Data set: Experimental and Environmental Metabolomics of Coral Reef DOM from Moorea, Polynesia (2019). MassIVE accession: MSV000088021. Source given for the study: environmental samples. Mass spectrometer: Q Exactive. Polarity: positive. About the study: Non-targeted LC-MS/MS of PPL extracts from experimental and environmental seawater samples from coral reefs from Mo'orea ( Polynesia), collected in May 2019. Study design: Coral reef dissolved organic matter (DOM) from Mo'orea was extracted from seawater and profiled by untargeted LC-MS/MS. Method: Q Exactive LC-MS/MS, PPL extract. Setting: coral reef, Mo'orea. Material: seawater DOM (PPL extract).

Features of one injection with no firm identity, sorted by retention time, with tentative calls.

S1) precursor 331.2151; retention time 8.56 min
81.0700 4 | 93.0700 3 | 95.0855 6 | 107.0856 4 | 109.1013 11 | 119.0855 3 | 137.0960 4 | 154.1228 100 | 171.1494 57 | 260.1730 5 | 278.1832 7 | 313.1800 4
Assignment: Low-mass fragments fit 171.1494 C9H19N2O+, 154.1228 C9H16NO+, 109.1013 C8H13+, 95.0855 C7H11+. No formula scored well. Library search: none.

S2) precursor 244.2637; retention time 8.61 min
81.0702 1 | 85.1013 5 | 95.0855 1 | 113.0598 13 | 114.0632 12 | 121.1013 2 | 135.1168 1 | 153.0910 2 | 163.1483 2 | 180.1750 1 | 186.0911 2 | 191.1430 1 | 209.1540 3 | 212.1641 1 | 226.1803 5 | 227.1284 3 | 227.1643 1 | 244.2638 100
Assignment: Tentative composition C15H34NO+. This ion alone may not settle the call.

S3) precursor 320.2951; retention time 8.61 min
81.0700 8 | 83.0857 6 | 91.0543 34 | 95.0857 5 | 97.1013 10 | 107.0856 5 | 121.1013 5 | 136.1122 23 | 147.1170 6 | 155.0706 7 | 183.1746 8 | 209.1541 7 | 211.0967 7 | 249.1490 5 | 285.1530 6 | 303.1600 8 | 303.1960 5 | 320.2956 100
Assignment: Ion C21H38NO+, likely [M]+ of C21H38NO; structure open. Likely class: Benzene and substituted derivatives.
Ranked candidates for C21H38NO [M]+: benzyl-(2-hydroxydodecyl)-dimethylazanium, CCCCCCCCCCC(O)C[N+](C)(C)Cc1ccccc1, p=0.09 | CCCCCCCCCCCC(O)[N+](C)(C)Cc1ccccc1 (in silico), p=0.06 | other, p=0.85
Fragment ions: 320.2956 = C21H38NO+ (precursor) | 183.1746 = C12H23O+ | 147.1170 = C11H15+ | 136.1122 = C9H14N+ | 121.1013 = C9H13+ | 107.0856 = C8H11+ | 97.1013 = C7H13+ | 95.0857 = C7H11+ | 91.0543 = C7H7+ | 83.0857 = C6H11+ | 81.0700 = C6H9+

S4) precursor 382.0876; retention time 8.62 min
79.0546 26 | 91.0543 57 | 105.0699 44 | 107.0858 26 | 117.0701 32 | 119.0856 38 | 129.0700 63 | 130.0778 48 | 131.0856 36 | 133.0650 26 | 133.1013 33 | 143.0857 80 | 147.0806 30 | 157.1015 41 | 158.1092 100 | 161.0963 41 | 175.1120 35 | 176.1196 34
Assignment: Low-mass fragments fit 157.1015 C12H13+, 143.0857 C11H11+, 133.1013 C10H13+, 131.0856 C10H11+, 129.0700 C10H9+, 119.0856 C9H11+, 117.0701 C9H9+, 107.0858 C8H11+, 105.0699 C8H9+, 91.0543 C7H7+, 79.0546 C6H7+. Commonly read as 91.0543 (benzyl or tropylium), though other structures fit. Tentative formulas, best first: C18H21ClNO4S+ (score 0.18, explains 100%); C11H22NNaO10P+ (score 0.16, explains 100%). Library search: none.

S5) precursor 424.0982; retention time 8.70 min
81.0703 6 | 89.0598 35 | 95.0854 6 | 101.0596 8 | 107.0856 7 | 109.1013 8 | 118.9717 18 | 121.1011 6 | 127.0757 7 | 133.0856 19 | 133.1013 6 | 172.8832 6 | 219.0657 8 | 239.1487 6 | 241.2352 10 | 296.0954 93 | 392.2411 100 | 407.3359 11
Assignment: Low-mass fragments fit 133.1013 C10H13+, 133.0856 C6H13O3+, 127.0757 C7H11O2+, 121.1011 C9H13+, 109.1013 C8H13+, 107.0856 C8H11+, 101.0596 C5H9O2+, 95.0854 C7H11+, 89.0598 C4H9O2+, 81.0703 C6H9+. Commonly read as 133.0856 (polyethylene glycol unit), 89.0598 (polyethylene glycol unit), though other structures fit. No formula scored well. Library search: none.

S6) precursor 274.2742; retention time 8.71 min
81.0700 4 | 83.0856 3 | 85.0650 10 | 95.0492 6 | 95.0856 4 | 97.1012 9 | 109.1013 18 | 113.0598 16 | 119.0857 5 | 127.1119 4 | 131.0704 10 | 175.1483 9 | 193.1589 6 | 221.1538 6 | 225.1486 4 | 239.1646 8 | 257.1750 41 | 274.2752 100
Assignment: The ion is C16H36NO2+. This scan alone may not settle the call.

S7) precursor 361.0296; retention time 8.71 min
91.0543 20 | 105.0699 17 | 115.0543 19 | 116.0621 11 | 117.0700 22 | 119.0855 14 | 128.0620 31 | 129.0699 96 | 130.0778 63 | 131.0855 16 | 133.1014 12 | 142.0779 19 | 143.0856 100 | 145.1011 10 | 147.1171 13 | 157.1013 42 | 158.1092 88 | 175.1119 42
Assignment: Low-mass fragments fit 157.1013 C12H13+, 147.1171 C11H15+, 145.1011 C11H13+, 143.0856 C11H11+, 133.1014 C10H13+, 131.0855 C10H11+, 129.0699 C10H9+, 119.0855 C9H11+, 117.0700 C9H9+, 115.0543 C9H7+, 105.0699 C8H9+, 91.0543 C7H7+. Commonly read as 91.0543 (benzyl or tropylium), though other structures fit. Tentative formulas, best first: C15H14BrN4O2+ (score 0.40, explains 87%); C18H14ClO4S+ (score 0.09, explains 87%). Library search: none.

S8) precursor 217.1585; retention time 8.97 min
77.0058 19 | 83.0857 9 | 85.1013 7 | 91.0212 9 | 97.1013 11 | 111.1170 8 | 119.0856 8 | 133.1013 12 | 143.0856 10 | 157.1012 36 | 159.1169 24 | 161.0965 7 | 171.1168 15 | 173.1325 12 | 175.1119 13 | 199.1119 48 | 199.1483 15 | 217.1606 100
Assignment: Precursor loses H2O to 199.1483, C3H6 to 175.1119, C2H6O to 171.1168, C4H8 to 161.0965. Low-mass fragments fit 173.1325 C13H17+, 171.1168 C13H15+, 159.1169 C12H15+, 157.1012 C12H13+, 143.0856 C11H11+, 133.1013 C10H13+, 119.0856 C9H11+, 111.1170 C8H15+, 97.1013 C7H13+, 85.1013 C6H13+, 83.0857 C6H11+. No formula scored well. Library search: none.

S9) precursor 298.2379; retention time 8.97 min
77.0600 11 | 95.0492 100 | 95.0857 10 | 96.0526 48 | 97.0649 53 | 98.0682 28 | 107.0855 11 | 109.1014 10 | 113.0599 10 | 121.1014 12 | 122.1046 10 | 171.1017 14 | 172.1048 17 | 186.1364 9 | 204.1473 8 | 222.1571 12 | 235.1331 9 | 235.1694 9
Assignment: Tentative composition C17H32NO3+.
Fragment ions: 235.1694 = C15H23O2+ | 171.1017 = C9H15O3+ | 121.1014 = C9H13+ | 113.0599 = C6H9O2+ | 109.1014 = C8H13+ | 107.0855 = C8H11+ | 97.0649 = C6H9O+ | 95.0857 = C7H11+ | 95.0492 = C6H7O+ | 77.0600 = C3H9O2+

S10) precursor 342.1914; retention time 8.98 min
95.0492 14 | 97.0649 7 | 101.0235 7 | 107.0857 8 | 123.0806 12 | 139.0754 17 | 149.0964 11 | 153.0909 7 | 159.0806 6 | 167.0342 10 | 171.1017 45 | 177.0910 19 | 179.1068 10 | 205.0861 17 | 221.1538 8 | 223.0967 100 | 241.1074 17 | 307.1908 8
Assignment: Ion C17H28NO6+, likely [M+NH4]+ of C17H24O6; structure open.
Fragment ions: 241.1074 = C12H17O5+ | 223.0967 = C12H15O4+ | 221.1538 = C14H21O2+ | 179.1068 = C11H15O2+ | 177.0910 = C11H13O2+ | 171.1017 = C9H15O3+ | 167.0342 = C8H7O4+ | 159.0806 = C11H11O+ | 153.0909 = C9H13O2+ | 149.0964 = C10H13O+ | 139.0754 = C8H11O2+ | 123.0806 = C8H11O+ | 107.0857 = C8H11+ | 101.0235 = C4H5O3+ | 97.0649 = C6H9O+ | 95.0492 = C6H7O+

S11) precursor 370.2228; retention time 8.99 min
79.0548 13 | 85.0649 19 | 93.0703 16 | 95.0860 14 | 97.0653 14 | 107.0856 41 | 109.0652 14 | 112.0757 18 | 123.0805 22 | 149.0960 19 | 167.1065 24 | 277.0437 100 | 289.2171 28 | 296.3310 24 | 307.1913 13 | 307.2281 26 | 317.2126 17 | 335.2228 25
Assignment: Ion C19H32NO6+, likely [M+NH4]+ of C19H28O6; structure open. This scan alone may not settle the call.
Fragment ions: 307.1913 = C18H27O4+ | 167.1065 = C10H15O2+ | 149.0960 = C10H13O+ | 123.0805 = C8H11O+ | 109.0652 = C7H9O+ | 107.0856 = C8H11+ | 97.0653 = C6H9O+ | 95.0860 = C7H11+ | 93.0703 = C7H9+ | 85.0649 = C5H9O+ | 79.0548 = C6H7+

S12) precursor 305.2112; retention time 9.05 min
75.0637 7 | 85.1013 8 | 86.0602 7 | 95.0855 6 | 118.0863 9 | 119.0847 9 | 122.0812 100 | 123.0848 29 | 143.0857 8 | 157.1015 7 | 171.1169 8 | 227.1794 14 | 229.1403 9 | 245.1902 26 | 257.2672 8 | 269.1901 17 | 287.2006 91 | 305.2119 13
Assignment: Ion C19H29O3+, likely [M+H]+ of C19H28O3; structure open.
Fragment ions: 305.2119 = C19H29O3+ (precursor) | 287.2006 = C19H27O2+ | 269.1901 = C19H25O+ | 245.1902 = C17H25O+ | 227.1794 = C17H23+ | 171.1169 = C13H15+ | 157.1015 = C12H13+ | 143.0857 = C11H11+ | 119.0847 = C9H11+ | 95.0855 = C7H11+ | 85.1013 = C6H13+

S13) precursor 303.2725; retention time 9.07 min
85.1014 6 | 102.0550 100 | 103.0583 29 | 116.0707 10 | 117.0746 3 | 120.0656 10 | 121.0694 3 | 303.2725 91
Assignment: Tentatively CCCCCCCCCCCCCNC(C(=O)O)C(C)O or a related isomer (C17H35NO3, [M+H]+). What was isolated is the M+1 isotope of that ion.

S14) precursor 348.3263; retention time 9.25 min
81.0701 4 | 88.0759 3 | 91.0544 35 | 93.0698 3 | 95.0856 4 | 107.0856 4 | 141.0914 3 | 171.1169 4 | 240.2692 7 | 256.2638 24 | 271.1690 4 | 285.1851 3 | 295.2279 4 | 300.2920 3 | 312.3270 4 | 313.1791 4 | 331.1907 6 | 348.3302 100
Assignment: Tentative formulas, best first: C23H42NO+ (score 0.74, explains 70%). Top candidate: [M+H]+ of C23H41NO. Under C23H42NO+: peaks explained: 256.2638 C16H34NO+, 240.2692 C16H34N+, 171.1169 C13H15+, 107.0856 C8H11+, 95.0856 C7H11+, 93.0698 C7H9+, 91.0544 C7H7+, 88.0759 C4H10NO+, 81.0701 C6H9+. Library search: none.

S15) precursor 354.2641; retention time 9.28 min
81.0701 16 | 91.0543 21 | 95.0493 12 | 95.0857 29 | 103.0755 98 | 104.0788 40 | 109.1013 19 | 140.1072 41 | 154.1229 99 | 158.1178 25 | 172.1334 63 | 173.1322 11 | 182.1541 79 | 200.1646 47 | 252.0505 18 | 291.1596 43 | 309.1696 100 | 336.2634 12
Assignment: The ion is C20H36NO4+.
Fragment ions: 200.1646 = C11H22NO2+ | 182.1541 = C11H20NO+ | 173.1322 = C13H17+ | 172.1334 = C9H18NO2+ | 158.1178 = C8H16NO2+ | 154.1229 = C9H16NO+ | 140.1072 = C8H14NO+ | 109.1013 = C8H13+ | 103.0755 = C5H11O2+ | 95.0857 = C7H11+ | 95.0493 = C6H7O+ | 91.0543 = C7H7+ | 81.0701 = C6H9+
